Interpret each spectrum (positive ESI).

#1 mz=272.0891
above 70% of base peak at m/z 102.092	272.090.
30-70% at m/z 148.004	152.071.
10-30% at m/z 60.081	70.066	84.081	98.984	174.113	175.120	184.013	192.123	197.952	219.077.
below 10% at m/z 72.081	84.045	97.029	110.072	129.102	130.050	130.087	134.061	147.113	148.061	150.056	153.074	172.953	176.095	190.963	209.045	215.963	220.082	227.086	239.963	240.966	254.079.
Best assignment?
Neutral losses: HPO3 to 192.123, H3PO4 to 174.113. Low-mass fragments fit 174.113 C8H16NO3+, 152.071 C8H10NO2+, 110.072 C5H8N3+, 102.092 C5H12NO+, 97.029 C5H5O2+, 84.081 C5H10N+, 84.045 C4H6NO+, 70.066 C4H8N+, 60.081 C3H10N+. Commonly read as 84.081 (lysine or pipecolate immonium), 70.066 (proline immonium), though other structures fit. Elutes at 18 s.

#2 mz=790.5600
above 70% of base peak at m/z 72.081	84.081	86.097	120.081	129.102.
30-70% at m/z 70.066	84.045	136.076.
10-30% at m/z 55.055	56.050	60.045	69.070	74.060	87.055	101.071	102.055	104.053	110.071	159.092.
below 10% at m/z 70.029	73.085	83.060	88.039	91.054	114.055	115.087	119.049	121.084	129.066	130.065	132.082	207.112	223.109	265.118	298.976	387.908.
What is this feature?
Low-mass fragments fit 159.092 C10H11N2+, 136.076 C8H10NO+, 130.065 C9H8N+, 129.102 C6H13N2O+, 120.081 C8H10N+, 110.071 C5H8N3+, 102.055 C4H8NO2+, 101.071 C4H9N2O+, 87.055 C3H7N2O+, 86.097 C5H12N+, 84.081 C5H10N+, 84.045 C4H6NO+, 74.060 C3H8NO+, 72.081 C4H10N+, 70.066 C4H8N+, 69.070 C5H9+, 60.045 C2H6NO+, 56.050 C3H6N+, 55.055 C4H7+. Commonly read as 159.092 (tryptophan immonium), 136.076 (tyrosine immonium), 120.081 (phenylalanine immonium), though other structures fit. Elutes at 241 s.

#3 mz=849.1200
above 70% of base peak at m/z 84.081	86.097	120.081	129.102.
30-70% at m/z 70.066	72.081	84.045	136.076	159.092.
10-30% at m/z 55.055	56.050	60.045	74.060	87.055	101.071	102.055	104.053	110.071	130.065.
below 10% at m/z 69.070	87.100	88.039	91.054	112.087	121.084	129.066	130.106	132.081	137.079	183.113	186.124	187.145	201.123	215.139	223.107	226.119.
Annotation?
Low-mass fragments fit 159.092 C10H11N2+, 136.076 C8H10NO+, 132.081 C9H10N+, 130.065 C9H8N+, 129.102 C6H13N2O+, 129.066 C5H9N2O2+, 120.081 C8H10N+, 112.087 C5H10N3+, 110.071 C5H8N3+, 102.055 C4H8NO2+, 101.071 C4H9N2O+, 88.039 C3H6NO2+, 87.055 C3H7N2O+, 86.097 C5H12N+, 84.081 C5H10N+, 84.045 C4H6NO+, 74.060 C3H8NO+, 72.081 C4H10N+, 70.066 C4H8N+, 69.070 C5H9+, 60.045 C2H6NO+, 56.050 C3H6N+, 55.055 C4H7+. Commonly read as 159.092 (tryptophan immonium), 136.076 (tyrosine immonium), 130.065 (indole methylene), though other structures fit. Elutes at 244 s.

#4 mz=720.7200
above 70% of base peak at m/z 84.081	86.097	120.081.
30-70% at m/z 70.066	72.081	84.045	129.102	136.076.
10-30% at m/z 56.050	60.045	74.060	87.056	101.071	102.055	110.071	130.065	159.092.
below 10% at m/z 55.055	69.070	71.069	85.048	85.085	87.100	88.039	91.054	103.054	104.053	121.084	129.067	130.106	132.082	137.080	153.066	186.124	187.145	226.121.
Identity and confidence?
Low-mass fragments fit 159.092 C10H11N2+, 136.076 C8H10NO+, 130.065 C9H8N+, 129.102 C6H13N2O+, 120.081 C8H10N+, 110.071 C5H8N3+, 102.055 C4H8NO2+, 101.071 C4H9N2O+, 88.039 C3H6NO2+, 87.056 C3H7N2O+, 86.097 C5H12N+, 84.081 C5H10N+, 84.045 C4H6NO+, 74.060 C3H8NO+, 72.081 C4H10N+, 70.066 C4H8N+, 69.070 C5H9+, 60.045 C2H6NO+, 56.050 C3H6N+, 55.055 C4H7+. Commonly read as 136.076 (tyrosine immonium), 120.081 (phenylalanine immonium), 110.071 (histidine immonium), though other structures fit. Elutes at 257 s.

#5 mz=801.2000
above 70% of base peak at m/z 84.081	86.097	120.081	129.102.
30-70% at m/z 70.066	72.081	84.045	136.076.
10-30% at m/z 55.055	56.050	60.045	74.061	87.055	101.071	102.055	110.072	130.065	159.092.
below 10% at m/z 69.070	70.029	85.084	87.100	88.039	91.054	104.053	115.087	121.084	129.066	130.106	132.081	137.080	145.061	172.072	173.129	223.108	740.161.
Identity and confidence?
Low-mass fragments fit 159.092 C10H11N2+, 136.076 C8H10NO+, 130.065 C9H8N+, 129.102 C6H13N2O+, 120.081 C8H10N+, 110.072 C5H8N3+, 102.055 C4H8NO2+, 101.071 C4H9N2O+, 91.054 C7H7+, 88.039 C3H6NO2+, 87.055 C3H7N2O+, 86.097 C5H12N+, 84.081 C5H10N+, 84.045 C4H6NO+, 74.061 C3H8NO+, 72.081 C4H10N+, 70.066 C4H8N+, 70.029 C3H4NO+, 69.070 C5H9+, 60.045 C2H6NO+, 56.050 C3H6N+, 55.055 C4H7+. Commonly read as 159.092 (tryptophan immonium), 136.076 (tyrosine immonium), 120.081 (phenylalanine immonium), though other structures fit. Elutes at 266 s.

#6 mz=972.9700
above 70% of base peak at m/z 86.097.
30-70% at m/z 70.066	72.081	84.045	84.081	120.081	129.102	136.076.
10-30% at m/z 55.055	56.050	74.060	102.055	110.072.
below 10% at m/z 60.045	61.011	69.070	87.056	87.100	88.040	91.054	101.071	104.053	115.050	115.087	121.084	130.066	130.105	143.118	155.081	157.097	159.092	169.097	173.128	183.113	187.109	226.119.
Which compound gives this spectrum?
Low-mass fragments fit 159.092 C10H11N2+, 136.076 C8H10NO+, 129.102 C6H13N2O+, 120.081 C8H10N+, 110.072 C5H8N3+, 102.055 C4H8NO2+, 101.071 C4H9N2O+, 87.056 C3H7N2O+, 86.097 C5H12N+, 84.081 C5H10N+, 84.045 C4H6NO+, 74.060 C3H8NO+, 72.081 C4H10N+, 70.066 C4H8N+, 60.045 C2H6NO+, 56.050 C3H6N+, 55.055 C4H7+. Commonly read as 136.076 (tyrosine immonium), 120.081 (phenylalanine immonium), 110.072 (histidine immonium), though other structures fit. Elutes at 282 s.

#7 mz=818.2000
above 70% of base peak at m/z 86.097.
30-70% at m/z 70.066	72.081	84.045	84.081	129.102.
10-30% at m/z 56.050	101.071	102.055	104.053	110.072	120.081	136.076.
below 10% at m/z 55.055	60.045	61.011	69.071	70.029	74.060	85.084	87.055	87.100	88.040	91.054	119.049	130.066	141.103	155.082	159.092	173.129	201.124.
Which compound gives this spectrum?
Low-mass fragments fit 159.092 C10H11N2+, 136.076 C8H10NO+, 129.102 C6H13N2O+, 120.081 C8H10N+, 110.072 C5H8N3+, 102.055 C4H8NO2+, 101.071 C4H9N2O+, 88.040 C3H6NO2+, 87.055 C3H7N2O+, 86.097 C5H12N+, 84.081 C5H10N+, 84.045 C4H6NO+, 74.060 C3H8NO+, 72.081 C4H10N+, 70.066 C4H8N+, 69.071 C5H9+, 60.045 C2H6NO+, 56.050 C3H6N+, 55.055 C4H7+. Commonly read as 136.076 (tyrosine immonium), 120.081 (phenylalanine immonium), 110.072 (histidine immonium), though other structures fit. Elutes at 285 s.

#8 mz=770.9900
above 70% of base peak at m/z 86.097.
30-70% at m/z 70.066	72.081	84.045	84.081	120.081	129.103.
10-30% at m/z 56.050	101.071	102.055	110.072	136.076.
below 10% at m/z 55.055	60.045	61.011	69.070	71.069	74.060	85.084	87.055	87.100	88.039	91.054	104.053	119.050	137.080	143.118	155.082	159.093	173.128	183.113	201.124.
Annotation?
Low-mass fragments fit 159.093 C10H11N2+, 136.076 C8H10NO+, 129.103 C6H13N2O+, 120.081 C8H10N+, 110.072 C5H8N3+, 102.055 C4H8NO2+, 101.071 C4H9N2O+, 88.039 C3H6NO2+, 87.055 C3H7N2O+, 86.097 C5H12N+, 84.081 C5H10N+, 84.045 C4H6NO+, 74.060 C3H8NO+, 72.081 C4H10N+, 70.066 C4H8N+, 69.070 C5H9+, 60.045 C2H6NO+, 56.050 C3H6N+, 55.055 C4H7+. Commonly read as 136.076 (tyrosine immonium), 120.081 (phenylalanine immonium), 110.072 (histidine immonium), though other structures fit. Elutes at 292 s.

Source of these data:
Species: Mus musculus
Instrument: Q Exactive
Method: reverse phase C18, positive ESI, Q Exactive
Extract: methanol-water (1:1)
Study: ABX 3D Mouse Plates 1-16
Tags: 3DMouse
Repository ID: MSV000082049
